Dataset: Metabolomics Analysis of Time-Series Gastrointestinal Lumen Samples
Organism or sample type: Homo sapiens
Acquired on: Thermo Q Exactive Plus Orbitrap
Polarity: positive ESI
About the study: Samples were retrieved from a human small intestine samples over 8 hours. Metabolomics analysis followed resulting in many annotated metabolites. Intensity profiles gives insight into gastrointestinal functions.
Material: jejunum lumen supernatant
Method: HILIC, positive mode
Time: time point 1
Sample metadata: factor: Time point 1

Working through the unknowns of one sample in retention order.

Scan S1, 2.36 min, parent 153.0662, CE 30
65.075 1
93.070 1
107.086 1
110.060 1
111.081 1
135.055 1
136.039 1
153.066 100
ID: Likely formula C7H8N2O2 ([M+H]+, ion C7H9N2O2+).

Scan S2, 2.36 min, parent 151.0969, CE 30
89.060 100 C4H9O2+ (piece *CCOCCO)
151.096 9 C6H15O4+ (precursor)
ID: Likely Triethylene glycol, OCCOCCOCCO (C6H14O4, [M+H]+). Confidence 0.81.
Candidates for C6H14O4 [M+H]+, with the chance of each: 81% Triethylene glycol, OCCOCCOCCO; 19% other

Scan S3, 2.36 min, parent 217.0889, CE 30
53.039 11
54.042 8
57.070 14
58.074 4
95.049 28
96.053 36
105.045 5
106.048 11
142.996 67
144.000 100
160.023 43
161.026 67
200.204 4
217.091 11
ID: Likely magnesium adduct ion: MgC4H16N3O4Na+. Confidence 0.55.

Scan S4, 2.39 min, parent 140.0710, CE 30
109.052 4
122.060 36 C7H8NO+ (H2O lost)
140.071 100 C7H10NO2+ (precursor)
ID: Likely formula C7H9NO2 ([M+H]+, ion C7H10NO2+). This scan alone may not settle the call. Confidence 0.76.
Candidates for C7H9NO2 [M+H]+, with the chance of each: 27% deferiprone, Cc1c(O)c(=O)ccn1C; 73% other

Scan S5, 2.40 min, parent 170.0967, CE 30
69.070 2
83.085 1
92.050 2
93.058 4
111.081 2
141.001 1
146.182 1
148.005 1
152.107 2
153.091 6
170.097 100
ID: The ion is C12H12N+.

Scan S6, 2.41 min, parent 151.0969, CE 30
89.060 100 C4H9O2+ (C2H6O2 lost)
ID: Likely formula C6H14O4 ([M+H]+, ion C6H15O4+). This scan alone may not settle the call. Confidence 0.77.
Candidates for C6H14O4 [M+H]+, with the chance of each: 35% Triethylene glycol, OCCOCCOCCO; 65% other

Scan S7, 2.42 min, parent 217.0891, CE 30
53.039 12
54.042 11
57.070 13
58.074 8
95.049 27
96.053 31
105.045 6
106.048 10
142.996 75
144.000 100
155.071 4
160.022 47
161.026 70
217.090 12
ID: Likely magnesium adduct ion: MgC4H16N3O4Na+. Confidence 0.55.

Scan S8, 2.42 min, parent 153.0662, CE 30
113.082 3
136.040 6 C7H6NO2+ (NH3 lost)
153.066 100 C7H9N2O2+ (precursor)
ID: Likely formula C7H8N2O2 ([M+H]+, ion C7H9N2O2+). This scan alone may not settle the call. Confidence 0.90.
Candidates for C7H8N2O2 [M+H]+, with the chance of each: 13% N1-Methyl-4-pyridone-3-carboxamide, Cn1ccc(=O)c(C(N)=O)c1; 87% other

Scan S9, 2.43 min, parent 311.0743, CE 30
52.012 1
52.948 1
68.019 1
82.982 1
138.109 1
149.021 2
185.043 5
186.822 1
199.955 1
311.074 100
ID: Tentative composition C12H16NaO8+.

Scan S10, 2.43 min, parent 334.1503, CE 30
109.029 17 C6H5O2+
127.039 100 C6H7O3+
145.050 24 C6H9O4+
200.161 20
200.179 24
ID: Tentative composition C14H24NO8+. Confidence 0.54.

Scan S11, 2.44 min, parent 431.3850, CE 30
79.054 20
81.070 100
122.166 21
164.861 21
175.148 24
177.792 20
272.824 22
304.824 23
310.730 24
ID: Fragments with one fitting formula: 81.070 C6H9+, 79.054 C6H7+. Ranked ion formulas (unconfirmed): C24H51N2O4+ 0.44.

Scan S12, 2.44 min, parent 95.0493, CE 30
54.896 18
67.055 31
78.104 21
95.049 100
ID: Tentative composition C6H7O+.

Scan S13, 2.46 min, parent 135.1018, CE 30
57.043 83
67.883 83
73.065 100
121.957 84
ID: Likely formula C6H14O3 ([M+H]+, ion C6H15O3+). Some main peaks are unassigned, so the spectrum may be mixed.

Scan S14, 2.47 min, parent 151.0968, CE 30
89.060 100 C4H9O2+ (C2H6O2 lost)
ID: Likely formula C6H14O4 ([M+H]+, ion C6H15O4+). Confidence 0.78.
Candidates for C6H14O4 [M+H]+, with the chance of each: 41% Triethylene glycol, OCCOCCOCCO; 59% other

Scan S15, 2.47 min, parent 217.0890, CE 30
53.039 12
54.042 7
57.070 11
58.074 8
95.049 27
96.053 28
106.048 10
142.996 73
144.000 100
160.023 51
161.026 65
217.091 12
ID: Likely magnesium adduct ion: MgC4H16N3O4Na+. Confidence 0.55.

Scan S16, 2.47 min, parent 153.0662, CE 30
50.961 4
92.050 5 C6H6N+ (CH3NO2 lost)
93.070 4
95.049 4 C6H7O+ (CH2N2O lost)
118.086 4
132.894 4
136.040 16 C7H6NO2+ (NH3 lost)
153.066 100 C7H9N2O2+ (precursor)
ID: [M+H]+ of C7H8N2O2; best candidate, uncertain: N1-Methyl-4-pyridone-3-carboxamide, Cn1ccc(=O)c(C(N)=O)c1. Confidence 0.66.
Candidates for C7H8N2O2 [M+H]+, with the chance of each: 66% N1-Methyl-4-pyridone-3-carboxamide, Cn1ccc(=O)c(C(N)=O)c1; 34% other

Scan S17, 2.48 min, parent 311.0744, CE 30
88.005 1
91.911 1
98.128 1
149.021 5 C6H6NaO3+
185.043 15 C6H10NaO5+
250.049 1
311.074 100 C12H16NaO8+ (precursor)
ID: Likely formula C12H16O8 ([M+Na]+, ion C12H16NaO8+). Likely class: Organooxygen compounds. Confidence 0.89.
Candidates for C12H16O8 [M+Na]+, with the chance of each: 20% Cc1occc(=O)c1OC1OC(CO)C(O)C(O)C1O; 14% Glucosylisomaltol, CC(=O)c1occc1OC1OC(CO)C(O)C(O)C1O; 9% CC(=O)c1cc(OC2OC(CO)C(O)C(O)C2O)co1; 4% Cc1c(OC2OC(CO)C(O)C(O)C2O)ccoc1=O (in silico); 3% Cc1c(OC2OC(CO)C(O)C(O)C2O)occc1=O (in silico); 50% other

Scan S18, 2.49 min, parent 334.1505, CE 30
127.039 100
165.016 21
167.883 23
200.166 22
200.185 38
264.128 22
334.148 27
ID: Tentative composition C14H24NO8+. This scan alone may not settle the call.

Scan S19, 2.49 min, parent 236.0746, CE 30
109.075 5
141.000 24 C6H5O2S+ (C6H9N lost)
219.048 100 C12H11O2S+ (NH3 lost)
226.146 7
ID: Tentative composition C12H14NO2S+. Confidence 0.90.

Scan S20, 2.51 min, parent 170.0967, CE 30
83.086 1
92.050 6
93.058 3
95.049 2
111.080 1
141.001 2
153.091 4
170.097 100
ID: The ion is C12H12N+.

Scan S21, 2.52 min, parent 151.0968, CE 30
89.060 100 C4H9O2+ (C2H6O2 lost)
151.096 4 C6H15O4+ (precursor)
ID: Likely formula C6H14O4 ([M+H]+, ion C6H15O4+). Likely class: Organooxygen compounds. Confidence 0.83.
Candidates for C6H14O4 [M+H]+, with the chance of each: 41% Triethylene glycol, OCCOCCOCCO; 4% 1,2-bis(methoxymethoxy)ethane, COCOCCOCOC; 55% other

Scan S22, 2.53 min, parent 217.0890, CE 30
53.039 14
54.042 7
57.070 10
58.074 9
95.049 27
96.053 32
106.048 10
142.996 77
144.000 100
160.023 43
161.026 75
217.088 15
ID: Likely magnesium adduct ion: MgC4H16N3O4Na+. Confidence 0.55.
